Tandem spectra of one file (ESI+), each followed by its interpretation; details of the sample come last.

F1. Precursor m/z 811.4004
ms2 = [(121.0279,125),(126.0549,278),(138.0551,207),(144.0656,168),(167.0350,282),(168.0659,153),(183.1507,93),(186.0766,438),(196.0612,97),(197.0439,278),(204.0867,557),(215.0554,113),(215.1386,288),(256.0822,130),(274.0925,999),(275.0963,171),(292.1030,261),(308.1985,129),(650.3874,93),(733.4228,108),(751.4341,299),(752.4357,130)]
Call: Low-mass fragments fit 168.0659 C8H10NO3+, 144.0656 C6H10NO3+, 138.0551 C7H8NO2+, 126.0549 C6H8NO2+. It comes off at 1.9 min.

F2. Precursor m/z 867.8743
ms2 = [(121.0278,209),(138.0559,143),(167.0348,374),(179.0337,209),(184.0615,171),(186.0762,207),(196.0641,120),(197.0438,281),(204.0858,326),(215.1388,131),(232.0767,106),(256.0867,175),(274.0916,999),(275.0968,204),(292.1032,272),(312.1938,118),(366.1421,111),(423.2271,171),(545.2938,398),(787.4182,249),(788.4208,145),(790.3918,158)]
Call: No annotation. It comes off at 1.9 min.

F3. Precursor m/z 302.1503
ms2 = [(114.0550,110,"C5H8NO2+"),(115.0535,90,"C9H7+"),(116.0707,86,"C5H10NO2+"),(117.0560,104),(125.0703,73,"C6H9N2O+"),(130.0643,199,"C9H8N+"),(132.0813,581,"C9H10N+"),(142.0665,219),(144.0807,227,"C10H10N+"),(145.0524,68),(146.0652,70),(159.0917,999,"C10H11N2+"),(160.0921,105),(170.0598,285,"C11H8NO+"),(188.0683,71),(197.1278,128,"C10H17N2O2+"),(198.0894,75),(227.1177,70,"C14H15N2O+ (C2H5NO2 lost)"),(228.0896,217,"C13H12N2O2+•"),(243.1133,74,"C14H15N2O2+ (C2H5NO lost)"),(255.1118,101,"C15H15N2O2+ (CH5NO lost)"),(285.1268,74)]
Call: Likely trp-pro, NC(Cc1c[nH]c2ccccc12)C(=O)N1CCCC1C(=O)O or a close isomer (C16H19N3O3, [M+H]+). Estimated probability 0.80. It comes off at 1.9 min.
Chance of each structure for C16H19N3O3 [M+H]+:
trp-pro, NC(Cc1c[nH]c2ccccc12)C(=O)N1CCCC1C(=O)O (80%)
something else (20%)

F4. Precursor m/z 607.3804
ms2 = [(106.0650,64,"C7H8N+"),(116.0688,94),(137.0617,55),(169.1333,403,"C9H17N2O+"),(170.1363,59),(171.1472,77),(182.0953,53),(197.1281,962,"C10H17N2O2+"),(198.1297,218),(213.1242,999,"C10H17N2O3+"),(214.1284,193),(215.1365,75),(235.1173,53,"C10H19O6+"),(259.0698,53),(296.1975,763,"C15H26N3O3+"),(297.2015,82),(312.1861,51),(340.1211,60),(367.2705,81),(393.2523,87),(395.2680,216),(396.2679,98)]
Call: Tentatively CC(C)C(NC(=O)C1CCCN1)C(=O)NC(C(=O)NC(C(=O)N1CCCC1C(=O)N1CCCC1C(=O)O)C(C)C)C(C)C or a related isomer (C30H50N6O7, [M+H]+). Estimated probability 0.62. It comes off at 1.9 min.
Chance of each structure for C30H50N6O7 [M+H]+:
CC(C)C(NC(=O)C1CCCN1)C(=O)NC(C(=O)NC(C(=O)N1CCCC1C(=O)N1CCCC1C(=O)O)C(C)C)C(C)C (62%)
CC(C)C(N)C(=O)N1CCCC1C(=O)NC(C(=O)NC(C(=O)N1CCCC1C(=O)N1CCCC1C(=O)O)C(C)C)C(C)C (in silico) (4%)
something else (34%)

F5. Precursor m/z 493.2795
ms2 = [(98.0963,59,"C6H12N+"),(106.9966,67),(112.1130,69,"C7H14N+"),(119.0487,194,"C8H7O+"),(120.0552,72,"C6H6N3+"),(129.1391,84,"C7H17N2+"),(130.0484,83),(155.1181,360,"C8H15N2O+"),(212.1789,82),(214.1908,196,"C11H24N3O+"),(229.2023,293,"C11H25N4O+"),(251.0695,427,"C16H11O3+"),(252.0747,76),(265.0857,999,"C17H13O3+"),(266.0883,191),(322.1425,102),(419.1963,79,"C25H27N2O4+ (C3H10N2 lost)"),(450.2401,77,"C26H32N3O4+ (C2H5N lost)"),(464.2529,136,"C27H34N3O4+ (CH3N lost)"),(465.2587,67),(476.2531,67,"C28H34N3O4+ (NH3 lost)"),(493.2784,905,"C28H37N4O4+ (precursor)")]
Call: Tentatively O=C1CC2NCCCNCCCCN(CCCN1)C(=O)C1c3c(cccc32)OC1c1ccc(O)cc1 or a related isomer (C28H36N4O4, [M+H]+). Estimated probability 0.51. It comes off at 1.9 min.
Chance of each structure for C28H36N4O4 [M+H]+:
O=C1C2c3cc(ccc3OC2c2ccc(O)cc2)C2CC(O)=NCCCN1CCCCNCCCN2 (27%)
O=C1CC2NCCCNCCCCN(CCCN1)C(=O)C=Cc1ccc(O)c(c1)Oc1ccc2cc1 (15%)
O=C1CC2NCCCNCCCCN(CCCN1)C(=O)C1c3c(cccc32)OC1c1ccc(O)cc1 (14%)
something else (44%)

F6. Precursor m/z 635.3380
ms2 = [(86.0962,63,"C5H12N+"),(159.1139,73),(160.0402,61,"C9H6NO2+"),(161.0921,61,"C6H13N2O3+"),(181.0976,93,"C9H13N2O2+"),(183.1501,109,"C10H19N2O+"),(187.1085,201,"C8H15N2O3+"),(195.1122,79,"C10H15N2O2+"),(199.1753,63),(209.0920,98,"C10H13N2O3+"),(211.1450,90,"C11H19N2O2+"),(213.1188,84,"C5H17N4O5+"),(215.1402,80),(217.1190,737),(218.1223,103),(296.1585,93),(300.1922,107,"C14H26N3O4+"),(314.1710,999,"C14H24N3O5+"),(315.1733,179),(391.2327,69),(419.2258,82),(427.2513,69)]
Call: Ion formula probably C30H47N6O9+. Estimated probability 0.75. It comes off at 1.9 min.

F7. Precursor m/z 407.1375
ms2 = [(85.0449,104),(106.0648,328,"C7H8N+"),(110.0688,257),(112.0746,254),(120.0798,165,"C8H10N+"),(130.0503,134,"C5H8NO3+"),(139.1115,999,"C9H15O+"),(140.0704,630,"C7H10NO2+"),(140.1130,113),(145.1018,99,"C11H13+"),(146.0637,101,"C6H12NOS+"),(158.0830,417,"C10H10N2+•"),(160.0416,96),(163.0871,144,"C9H11N2O+"),(167.1064,962,"C10H15O2+"),(168.0663,232,"C8H10NO3+"),(168.1056,133),(174.0606,137),(180.1367,115,"C9H16N4+•"),(183.1136,101,"C9H15N2O2+"),(186.0772,150),(234.1154,101)]
Call: Tentatively CC1(C)SC2C(NC(=O)C(NC(=O)CN)c3ccccc3)C(=O)N2C1C(=O)O or a related isomer (C18H22N4O5S, [M+H]+). Estimated probability 0.50. It comes off at 2.0 min.
Chance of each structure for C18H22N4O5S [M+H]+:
CC1(C)SC2C(NC(=O)C(NC(=O)CN)c3ccccc3)C(=O)N2C1C(=O)O (35%)
CNC(=O)NC(C(=O)NC1C(=O)N2C1SC(C)(C)C2C(=O)O)c1ccccc1 (10%)
CC1(C)SC2C(NC(=O)C(N)c3ccccc3)C(=O)N2C1C(=O)NCC(=O)O (in silico) (3%)
something else (52%)

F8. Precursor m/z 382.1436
ms2 = [(87.0259,128,"C4H7S+"),(106.0647,999,"C7H8N+"),(114.0363,316,"C5H8NS+"),(118.0638,296),(127.0496,193,"C5H7N2O2+"),(145.0751,129,"C9H9N2+"),(146.0606,253,"C9H8NO+"),(160.0429,642,"C6H10NO2S+"),(173.0712,565,"C10H9N2O+"),(178.0866,704,"C10H12NO2+"),(187.0544,358),(200.0388,226),(201.0664,575,"C11H9N2O2+"),(206.0821,238,"C11H12NO3+"),(213.0667,280),(216.0670,185),(219.0774,184,"C11H11N2O3+"),(233.0925,311,"C12H13N2O3+"),(247.0743,203,"C9H15N2O4S+"),(259.0726,357),(285.1218,271),(333.0898,235,"C16H17N2O4S+ (CH7NO lost)")]
Call: C17H24N3O5S+; most likely C17H23N3O5S as [M+H]+. No structure assigned. Estimated probability 0.78. It comes off at 2.0 min.
Chance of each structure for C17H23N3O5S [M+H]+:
COC(=O)C(NC(=O)C(N)c1ccccc1)C1NC(C(=O)O)C(C)(C)S1 (in silico) (14%)
something else (86%)

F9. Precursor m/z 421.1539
ms2 = [(84.0804,53,"C5H10N+"),(95.0861,42,"C7H11+"),(106.0650,999,"C7H8N+"),(107.0666,58),(114.0002,39),(114.0366,42,"C5H8NS+"),(123.0808,129,"C8H11O+"),(129.1025,57,"C6H13N2O+"),(146.0587,41),(160.0433,142,"C6H10NO2S+"),(164.0536,68,"C9H10NS+"),(174.0554,152,"C10H8NO2+"),(177.1022,229,"C10H13N2O+"),(178.1025,37),(187.0805,92),(189.1232,76,"C8H17N2O3+"),(192.0476,184,"C10H10NOS+"),(206.1531,43,"C13H20NO+"),(211.0712,55,"C9H11N2O4+"),(235.0820,105,"C10H11N4O3+"),(254.1584,79),(350.1156,81,"C16H20N3O4S+ (C3H5NO lost)")]
Call: Tentatively CC(N)C(=O)NC(C(=O)NC1C(=O)N2C1SC(C)(C)C2C(=O)O)c1ccccc1 or a related isomer (C19H24N4O5S, [M+H]+). Estimated probability 0.62. It comes off at 2.0 min.
Chance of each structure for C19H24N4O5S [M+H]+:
CC(N)C(=O)NC(C(=O)NC1C(=O)N2C1SC(C)(C)C2C(=O)O)c1ccccc1 (62%)
something else (38%)

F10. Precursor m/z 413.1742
ms2 = [(110.0697,277),(120.0810,418,"C8H10N+"),(130.0644,150,"C9H8N+"),(134.0611,221),(147.1120,241,"C6H15N2O2+"),(159.0823,312),(162.0922,373,"C10H12NO+"),(174.0921,282,"C11H12NO+"),(176.1060,153,"C11H14NO+"),(184.0735,140,"C9H12O4+•"),(185.0945,140),(187.0713,279,"C7H11N2O4+"),(188.1098,155,"C9H18NOS+"),(189.1120,174,"C9H17O4+"),(190.1204,271),(201.1170,153),(202.1228,394,"C13H16NO+"),(204.1385,695,"C13H18NO+"),(232.1337,555,"C14H18NO2+"),(250.1444,999,"C14H20NO3+"),(251.1472,207),(302.0956,140,"C17H18O3S+•")]
Call: Ion formula probably C19H29N2O6S+. This scan alone may not settle the call. Estimated probability 0.78. It comes off at 2.0 min.

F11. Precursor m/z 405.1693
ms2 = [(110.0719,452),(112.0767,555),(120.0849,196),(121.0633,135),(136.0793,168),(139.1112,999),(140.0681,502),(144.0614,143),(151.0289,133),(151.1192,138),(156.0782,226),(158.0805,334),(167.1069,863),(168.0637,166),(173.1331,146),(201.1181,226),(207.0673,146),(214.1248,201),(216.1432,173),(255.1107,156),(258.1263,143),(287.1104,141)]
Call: Low-mass fragments fit 173.1331 C13H17+. It comes off at 2.0 min.

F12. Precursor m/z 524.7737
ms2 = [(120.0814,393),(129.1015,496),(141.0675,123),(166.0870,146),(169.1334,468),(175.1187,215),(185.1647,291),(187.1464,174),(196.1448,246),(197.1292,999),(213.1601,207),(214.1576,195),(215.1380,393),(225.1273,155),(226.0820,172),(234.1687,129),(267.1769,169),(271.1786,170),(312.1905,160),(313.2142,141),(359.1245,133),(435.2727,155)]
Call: Low-mass fragments fit 169.1334 C9H17N2O+, 166.0870 C9H12NO2+, 120.0814 C8H10N+. It comes off at 2.0 min.

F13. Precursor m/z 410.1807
ms2 = [(106.0638,37),(110.0702,38),(136.0757,28),(146.0597,29),(172.0753,40,"C11H10NO+"),(173.0844,94),(175.1210,20),(186.0913,62,"C12H12NO+"),(187.0971,26),(188.1081,103),(189.0762,24),(189.1104,21),(190.0869,23),(201.1151,999,"C13H15NO+•"),(202.1174,142),(205.1080,18),(215.1364,20),(216.1386,562,"C14H18NO+"),(217.1410,72),(218.1200,19),(233.1395,23),(234.1508,26)]
Call: Ion formula probably C20H28NO8+. This scan alone may not settle the call. Estimated probability 0.78. It comes off at 2.0 min.
Chance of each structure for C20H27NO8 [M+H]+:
CC(C)CCC1=CC2C(=NC(CO)=C2OC(=O)C2OC(O)(CO)C(O)C2O)C=C1 (11%)
CC(C)CCc1ccc2[nH]c(CO)c(OC(=O)C3OC(O)(CO)C(O)C3O)c2c1 (10%)
something else (79%)

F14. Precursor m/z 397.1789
ms2 = [(110.0705,98),(116.0710,39),(120.0790,46),(134.0573,52),(136.0738,55),(148.0763,151,"C9H10NO+"),(149.0572,37),(150.0920,66,"C9H12NO+"),(162.0922,50,"C10H12NO+"),(163.1007,56),(164.0680,54),(164.1062,47,"C10H14NO+"),(176.1068,145,"C11H14NO+"),(188.1067,49,"C12H14NO+"),(190.1220,49,"C12H16NO+"),(192.1038,58),(192.1392,323,"C12H18NO+"),(193.1425,74),(201.1145,86),(216.1368,317),(234.1499,999,"C14H20NO2+"),(235.1517,153)]
Call: Ion formula probably C19H29N2O5S+. Estimated probability 0.56. It comes off at 2.0 min.

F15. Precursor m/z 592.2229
ms2 = [(126.0214,261,"C2H8NO3S+"),(197.1335,109),(199.1487,105,"C15H19+"),(208.0642,370,"C7H14NO4S+"),(209.1330,819,"C16H17+"),(210.1357,183),(227.1434,218,"C16H19O+"),(229.1578,104,"C16H21O+"),(253.1600,162),(315.2106,107,"C24H27+"),(317.2271,109,"C24H29+"),(333.2213,374,"C24H29O+"),(334.2225,127),(335.2359,975,"C24H31O+"),(336.2398,193),(351.2312,274,"C24H31O2+"),(353.2466,227,"C24H33O2+"),(460.2495,711,"C23H40O7S+•"),(461.2563,191,"C23H41O7S+"),(476.2438,240,"C23H40O8S+•"),(478.2606,999),(479.2624,229)]
Call: Ion formula probably C26H42NO10S2+. This scan alone may not settle the call. Estimated probability 0.84. It comes off at 2.0 min.

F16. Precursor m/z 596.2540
ms2 = [(126.0220,224,"C2H8NO3S+"),(159.1166,54,"C12H15+"),(185.1328,47,"C14H17+"),(199.1485,85,"C15H19+"),(208.0643,156,"C7H14NO4S+"),(209.1329,97,"C16H17+"),(213.1637,77,"C16H21+"),(227.1434,181,"C16H19O+"),(227.1793,58,"C17H23+"),(228.1470,35),(241.1947,50,"C18H25+"),(319.2417,199,"C24H31+"),(320.2449,41),(335.2365,81,"C24H31O+"),(337.2525,531,"C24H33O+"),(338.2550,126),(460.2510,48),(462.2661,999),(463.2693,280),(464.2667,71,"C22H42NO7S+"),(478.2597,68),(480.2745,80)]
Call: Tentatively 3-Sulfocholyltaurine, CC(CCC(=O)NCCS(=O)(=O)O)C1CCC2C3C(O)CC4CC(OS(=O)(=O)O)CCC4(C)C3CC(O)C12C or a related isomer (C26H45NO10S2, [M+H]+). Class: Steroids and steroid derivatives. Estimated probability 0.53. It comes off at 2.1 min.
Chance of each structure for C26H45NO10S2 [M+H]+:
3-Sulfocholyltaurine, CC(CCC(=O)NCCS(=O)(=O)O)C1CCC2C3C(O)CC4CC(OS(=O)(=O)O)CCC4(C)C3CC(O)C12C (40%)
CC(CCC(=O)NCCS(=O)(=O)O)C1CCC2C3C(OS(=O)(=O)O)CC4CC(O)CCC4(C)C3CC(O)C12C (13%)
CC(CCC(=O)NCCS(=O)(=O)O)C1CCC2C3C(OS(=O)(=O)O)C(O)C4CC(O)CCC4(C)C3CCC12C (6%)
something else (41%)

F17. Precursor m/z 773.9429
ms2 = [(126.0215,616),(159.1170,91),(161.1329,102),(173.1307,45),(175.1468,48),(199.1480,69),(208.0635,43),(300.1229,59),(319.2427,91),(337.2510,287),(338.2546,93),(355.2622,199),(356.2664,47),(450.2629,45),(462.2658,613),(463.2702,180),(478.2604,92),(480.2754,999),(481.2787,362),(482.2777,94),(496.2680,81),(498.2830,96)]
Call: Low-mass fragments fit 161.1329 C12H17+, 159.1170 C12H15+. It comes off at 2.2 min.

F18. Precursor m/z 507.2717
ms2 = [(85.0275,249,"C4H5O2+"),(126.0210,570),(141.0187,83,"C6H5O4+"),(144.1015,206,"C7H14NO2+"),(177.1645,186,"C13H21+"),(185.1320,120,"C14H17+"),(187.1484,95,"C14H19+"),(195.1749,136,"C13H23O+"),(203.1080,140),(241.1797,94,"C14H25O3+"),(259.1911,356,"C14H27O4+"),(297.2056,204,"C17H29O4+"),(325.2003,105,"C18H29O5+"),(330.1730,256,"C16H28NO4S+"),(331.1892,340,"C20H27O4+"),(332.1922,109),(348.1836,169,"C16H30NO5S+"),(382.2582,158,"C21H36NO5+"),(383.2876,186),(384.2729,999,"C21H38NO5+"),(385.2784,153),(507.2725,163,"C23H43N2O8S+ (precursor)")]
Call: Ion formula probably C23H43N2O8S+. This scan alone may not settle the call. Estimated probability 0.68. It comes off at 2.2 min.

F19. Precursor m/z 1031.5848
ms2 = [(120.0775,114),(126.0203,187),(208.0644,126,"C7H14NO4S+"),(306.1580,158,"C16H22N2O4+•"),(334.1546,264),(335.1589,122),(335.2354,145),(353.2462,105),(368.1627,132),(460.2482,210,"C29H34NO4+"),(462.2652,277),(464.2786,409,"C29H38NO4+"),(465.2764,142),(478.2080,106),(478.2628,330),(479.2611,187),(480.2748,226),(496.2686,999),(497.2757,564),(498.2768,166),(512.2869,106),(515.2272,243)]
Call: Ion formula probably C52H91N2O14S2+. This scan alone may not settle the call. Estimated probability 0.89. It comes off at 2.2 min.
Chance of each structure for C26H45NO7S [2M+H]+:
Taurocholic acid, CC(CCC(=O)NCCS(=O)(=O)O)C1CCC2C3C(O)CC4CC(O)CCC4(C)C3CC(O)C12C (17%)
CC(CCC(=O)NCCS(=O)(=O)O)C1CCC2C3C(O)CC4CC(O)CCC4(C)C3C(O)CC12C (4%)
taurohyocholic acid, CC(CCC(=O)NCCS(=O)(=O)O)C1CCC2C3C(O)C(O)C4CC(O)CCC4(C)C3CCC12C (3%)
something else (76%)

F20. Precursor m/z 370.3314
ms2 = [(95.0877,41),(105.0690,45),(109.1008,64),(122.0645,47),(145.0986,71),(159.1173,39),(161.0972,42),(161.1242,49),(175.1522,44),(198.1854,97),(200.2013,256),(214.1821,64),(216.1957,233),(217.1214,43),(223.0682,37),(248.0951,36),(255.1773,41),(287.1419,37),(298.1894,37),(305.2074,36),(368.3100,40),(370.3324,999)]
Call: Ion formula C22H44NO3+; adduct and structure open. It comes off at 2.3 min.

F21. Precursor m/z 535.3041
ms2 = [(121.1023,250),(126.0214,610,"C2H8NO3S+"),(143.0865,275,"C11H11+"),(144.1012,325,"C7H14NO2+"),(145.1015,285,"C11H13+"),(147.1167,444,"C11H15+"),(148.0031,345),(159.1177,290,"C12H15+"),(185.1317,248,"C14H17+"),(211.1472,283,"C16H19+"),(213.1606,325,"C11H21N2O2+"),(225.1669,238,"C14H25S+"),(249.1831,860),(250.1879,288),(253.1945,317,"C19H25+"),(337.2502,414,"C19H33N2O3+"),(410.2907,999,"C23H40NO5+"),(411.2945,439),(412.3068,317,"C23H42NO5+"),(462.2649,736),(463.2670,288),(535.3023,820,"C25H47N2O8S+ (precursor)")]
Call: Ion formula probably C25H47N2O8S+. Estimated probability 0.74. It comes off at 2.3 min.
Chance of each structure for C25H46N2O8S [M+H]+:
C[N+](C)(C)CC(CC(=O)[O-])OC(=O)CCCCCCCC=CCCCCCC(=O)NCCS(=O)(=O)O (in silico) (21%)
something else (79%)

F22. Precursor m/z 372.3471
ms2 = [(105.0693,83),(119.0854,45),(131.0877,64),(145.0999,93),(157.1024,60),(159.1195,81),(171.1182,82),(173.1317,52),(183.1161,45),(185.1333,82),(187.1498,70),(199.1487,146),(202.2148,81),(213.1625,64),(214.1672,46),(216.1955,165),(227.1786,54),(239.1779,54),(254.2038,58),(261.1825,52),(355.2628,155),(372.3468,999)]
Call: Ion formula C22H46NO3+; adduct and structure open. This scan alone may not settle the call. It comes off at 2.3 min.

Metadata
Sample origin: Mus musculus
Mass spectrometer: impact
Sample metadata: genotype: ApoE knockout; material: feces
Project: ApoE-Knockout Mice Hypoxia Antibiotics
